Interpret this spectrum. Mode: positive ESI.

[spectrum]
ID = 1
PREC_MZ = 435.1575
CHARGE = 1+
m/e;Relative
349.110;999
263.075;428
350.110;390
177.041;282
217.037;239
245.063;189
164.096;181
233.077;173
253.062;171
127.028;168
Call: Formula candidates: C21H27N2O6S+, score 0.09. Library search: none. RT 108 s.

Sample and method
Source: Antarctic bacteria
Acquired on: Agilent QTOF
Study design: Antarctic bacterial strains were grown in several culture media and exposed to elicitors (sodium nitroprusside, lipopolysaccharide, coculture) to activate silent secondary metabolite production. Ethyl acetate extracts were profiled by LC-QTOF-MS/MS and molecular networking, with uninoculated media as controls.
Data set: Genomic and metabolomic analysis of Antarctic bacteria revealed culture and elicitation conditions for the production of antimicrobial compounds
Keywords: Metabolome, Antarctic, Bacteria
